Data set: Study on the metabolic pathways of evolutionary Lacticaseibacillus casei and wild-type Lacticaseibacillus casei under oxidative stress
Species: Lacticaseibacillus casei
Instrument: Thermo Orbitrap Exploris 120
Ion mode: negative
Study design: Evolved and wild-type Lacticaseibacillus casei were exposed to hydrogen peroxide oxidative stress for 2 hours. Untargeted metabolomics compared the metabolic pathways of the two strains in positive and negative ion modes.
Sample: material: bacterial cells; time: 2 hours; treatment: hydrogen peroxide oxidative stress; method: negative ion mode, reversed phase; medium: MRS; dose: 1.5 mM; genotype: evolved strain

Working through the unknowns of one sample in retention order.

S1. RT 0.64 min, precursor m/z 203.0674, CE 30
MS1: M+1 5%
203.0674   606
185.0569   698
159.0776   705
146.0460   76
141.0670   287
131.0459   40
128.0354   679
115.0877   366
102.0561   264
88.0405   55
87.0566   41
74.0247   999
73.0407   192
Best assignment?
Likely glycyl-glutamate, NCC(=O)NC(CCC(=O)O)C(=O)O or a close isomer (C7H12N2O5, [M-H]-). Likely class: Carboxylic acids and derivatives.
Ranked candidates for C7H12N2O5 [M-H]-: glycyl-glutamate, NCC(=O)NC(CCC(=O)O)C(=O)O (77%); something else (23%)
Annotated peaks: 73.0407 C2H5N2O-; 74.0247 C2H4NO2-; 87.0566 C3H7N2O-; 88.0405 C3H6NO2-; 102.0561 C4H8NO2-; 115.0877 C5H11N2O-; 128.0354 C5H6NO3-; 131.0459 C4H7N2O3-; 141.0670 C6H9N2O2-; 146.0460 C5H8NO4-; 159.0776 C6H11N2O3-; 185.0569 C7H9N2O4-; 203.0674 C7H11N2O5- precursor

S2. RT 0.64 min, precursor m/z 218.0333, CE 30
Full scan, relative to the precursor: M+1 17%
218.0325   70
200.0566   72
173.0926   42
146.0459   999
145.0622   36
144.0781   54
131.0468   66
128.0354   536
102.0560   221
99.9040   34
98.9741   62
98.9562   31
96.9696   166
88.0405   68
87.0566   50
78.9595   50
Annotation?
Fragments with one fitting formula: 128.0354 C5H6NO3-, 102.0560 C4H8NO2-, 88.0405 C3H6NO2-, 87.0566 C3H7N2O-. Candidate ion formulas, none certain: C6H9N3O4P- 0.22.

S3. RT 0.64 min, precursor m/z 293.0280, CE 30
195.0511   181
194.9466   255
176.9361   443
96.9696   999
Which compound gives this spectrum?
Likely inorganic or metal-containing ion. The spectrum may be mixed.

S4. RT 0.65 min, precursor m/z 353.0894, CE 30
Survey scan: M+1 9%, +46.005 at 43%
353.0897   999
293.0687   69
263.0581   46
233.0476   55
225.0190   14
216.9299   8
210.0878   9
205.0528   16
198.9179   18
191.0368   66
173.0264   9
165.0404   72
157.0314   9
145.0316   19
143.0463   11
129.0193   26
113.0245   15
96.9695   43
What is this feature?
Mass differences fit C2H4O2 to 293.0687, C6H10O5 to 191.0368, C6H12O6 to 173.0264. Fragments with one fitting formula: 143.0463 C5H7N2O3-, 129.0193 C5H5O4-, 113.0245 C5H5O3-.

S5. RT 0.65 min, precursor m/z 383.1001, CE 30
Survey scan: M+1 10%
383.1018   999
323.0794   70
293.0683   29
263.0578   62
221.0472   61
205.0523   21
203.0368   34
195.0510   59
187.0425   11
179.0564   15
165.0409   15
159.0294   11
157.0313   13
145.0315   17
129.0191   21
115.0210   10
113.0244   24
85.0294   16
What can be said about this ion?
Mass differences fit C2H4O2 to 323.0794, C6H10O5 to 221.0472, C6H12O6 to 203.0368. Fragments with one fitting formula: 129.0191 C5H5O4-, 113.0244 C5H5O3-, 85.0294 C4H5O2-.

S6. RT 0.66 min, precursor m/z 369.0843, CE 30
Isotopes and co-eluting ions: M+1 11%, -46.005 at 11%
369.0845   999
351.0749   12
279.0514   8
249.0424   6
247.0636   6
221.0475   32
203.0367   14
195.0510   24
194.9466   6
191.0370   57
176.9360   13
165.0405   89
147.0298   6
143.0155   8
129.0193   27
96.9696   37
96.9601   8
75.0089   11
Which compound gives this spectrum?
Fragments with one fitting formula: 147.0298 C5H7O5-, 129.0193 C5H5O4-, 75.0089 C2H3O3-.

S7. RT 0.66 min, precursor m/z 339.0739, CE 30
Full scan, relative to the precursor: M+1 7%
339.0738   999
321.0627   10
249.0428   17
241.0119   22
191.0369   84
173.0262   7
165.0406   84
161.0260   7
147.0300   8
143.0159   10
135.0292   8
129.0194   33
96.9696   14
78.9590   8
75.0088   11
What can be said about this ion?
Mass differences fit H2O to 321.0627. Fragments with one fitting formula: 147.0300 C5H7O5-, 129.0194 C5H5O4-, 75.0088 C2H3O3-.

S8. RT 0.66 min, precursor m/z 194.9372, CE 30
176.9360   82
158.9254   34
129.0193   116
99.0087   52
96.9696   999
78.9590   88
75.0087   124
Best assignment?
Reads as salt cluster ion (H4O8SP-). The spectrum may be mixed.

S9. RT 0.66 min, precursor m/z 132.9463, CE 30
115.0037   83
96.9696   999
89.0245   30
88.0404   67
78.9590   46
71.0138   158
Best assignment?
Likely inorganic or metal-containing ion.

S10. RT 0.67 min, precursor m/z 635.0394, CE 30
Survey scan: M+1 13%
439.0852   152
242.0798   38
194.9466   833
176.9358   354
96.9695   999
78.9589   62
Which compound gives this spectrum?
Likely inorganic or metal-containing ion.

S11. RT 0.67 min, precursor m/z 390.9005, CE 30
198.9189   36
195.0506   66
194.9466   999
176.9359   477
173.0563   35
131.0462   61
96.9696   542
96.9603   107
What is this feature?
Likely inorganic or metal-containing ion.

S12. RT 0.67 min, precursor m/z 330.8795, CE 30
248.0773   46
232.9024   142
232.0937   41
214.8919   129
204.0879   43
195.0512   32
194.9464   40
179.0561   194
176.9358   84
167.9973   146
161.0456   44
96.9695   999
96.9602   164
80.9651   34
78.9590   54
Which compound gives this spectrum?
Reads as salt cluster ion (H7O12P3K-).

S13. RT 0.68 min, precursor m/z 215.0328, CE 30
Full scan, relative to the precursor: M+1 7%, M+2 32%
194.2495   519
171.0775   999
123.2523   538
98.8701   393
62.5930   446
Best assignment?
Best ion formula, uncertain: C5H12O7P-. Some main peaks are unassigned, so the spectrum may be mixed.

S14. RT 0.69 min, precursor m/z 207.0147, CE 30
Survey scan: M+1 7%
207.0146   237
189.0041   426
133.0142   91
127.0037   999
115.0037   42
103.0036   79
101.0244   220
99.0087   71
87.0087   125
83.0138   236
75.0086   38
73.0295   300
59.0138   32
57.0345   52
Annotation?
Tentatively Hydroxycitric acid, O=C(O)CC(O)(C(=O)O)C(O)C(=O)O (C6H8O8, [M-H]-). Likely class: Carboxylic acids and derivatives.
Ranked candidates for C6H8O8 [M-H]-: Hydroxycitric acid, O=C(O)CC(O)(C(=O)O)C(O)C(=O)O (52%); 2,3-dihydroxypropane-1,1,3-tricarboxylic acid, O=C(O)C(O)C(O)C(C(=O)O)C(=O)O (4%); 1,3-dihydroxypropane-1,2,3-tricarboxylic acid, O=C(O)C(O)C(C(=O)O)C(O)C(=O)O (4%); O=C(O)C(O)C(O)C1(O)OC1C(=O)O (4%); something else (36%)
Annotated peaks: 57.0345 C3H5O-; 73.0295 C3H5O2-; 83.0138 C4H3O2-; 87.0087 C3H3O3-; 99.0087 C4H3O3-; 101.0244 C4H5O3-; 103.0036 C3H3O4-; 115.0037 C4H3O4-; 127.0037 C5H3O4-; 133.0142 C4H5O5-; 189.0041 C6H5O7-; 207.0146 C6H7O8- precursor

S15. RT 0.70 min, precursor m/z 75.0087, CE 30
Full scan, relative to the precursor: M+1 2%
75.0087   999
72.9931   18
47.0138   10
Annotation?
The ion is C2H3O3-. May be an in-source fragment.

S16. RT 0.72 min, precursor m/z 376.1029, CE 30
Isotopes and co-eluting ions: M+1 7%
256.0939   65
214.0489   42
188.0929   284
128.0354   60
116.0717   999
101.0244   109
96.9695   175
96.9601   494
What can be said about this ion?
Fragments with one fitting formula: 128.0354 C5H6NO3-, 116.0717 C5H10NO2-, 101.0244 C4H5O3-.

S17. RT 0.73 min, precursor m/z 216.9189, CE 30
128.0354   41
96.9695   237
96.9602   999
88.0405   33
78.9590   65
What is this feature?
Likely inorganic or metal-containing ion. The spectrum may be mixed.

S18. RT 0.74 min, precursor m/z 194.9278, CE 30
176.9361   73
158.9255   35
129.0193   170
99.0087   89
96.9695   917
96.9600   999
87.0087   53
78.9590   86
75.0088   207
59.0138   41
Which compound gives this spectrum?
Likely inorganic or metal-containing ion. This scan alone may not settle the call. The spectrum may be mixed.

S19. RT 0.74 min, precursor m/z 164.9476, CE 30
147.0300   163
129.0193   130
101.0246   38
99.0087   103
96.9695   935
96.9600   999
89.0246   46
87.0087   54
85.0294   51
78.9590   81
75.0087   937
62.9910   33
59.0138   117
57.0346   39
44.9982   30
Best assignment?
Not annotated. The spectrum may be mixed.

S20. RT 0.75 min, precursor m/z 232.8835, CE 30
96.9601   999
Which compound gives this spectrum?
Likely inorganic or metal-containing ion. This scan alone may not settle the call. The spectrum may be mixed.

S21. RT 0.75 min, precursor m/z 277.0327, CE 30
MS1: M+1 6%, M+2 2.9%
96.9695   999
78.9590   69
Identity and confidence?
The ion is C6H14O10P-. Likely class: Organic phosphoric acids and derivatives.
Ranked candidates: Xylitol 5-phosphate, O=P(O)(O)OCC(O)C(O)C(O)CO as [M+HCOO]- (30%); O=P(O)(O)OC(O)C(O)C(O)C(O)C(O)CO as [M-H]- (11%); something else (59%)
Annotated peaks: 78.9590 O3P-; 96.9695 H2O4P-

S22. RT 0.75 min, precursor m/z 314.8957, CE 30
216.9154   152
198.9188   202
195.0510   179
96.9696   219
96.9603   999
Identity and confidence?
Likely inorganic or metal-containing ion. The spectrum may be mixed.

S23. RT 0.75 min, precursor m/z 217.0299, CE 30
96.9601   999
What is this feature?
Likely inorganic or metal-containing ion. This scan alone may not settle the call. The spectrum may be mixed.

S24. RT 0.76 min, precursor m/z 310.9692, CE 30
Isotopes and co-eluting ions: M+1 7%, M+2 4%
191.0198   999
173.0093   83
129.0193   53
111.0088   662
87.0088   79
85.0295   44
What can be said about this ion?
The ion is C6H8NaO11S-. Another ion of the same compound would help confirm this. Some main peaks are unassigned, so the spectrum may be mixed.

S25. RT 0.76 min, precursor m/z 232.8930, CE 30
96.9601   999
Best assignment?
Reads as salt cluster ion (H3O8SPK-). This scan alone may not settle the call. The spectrum may be mixed.
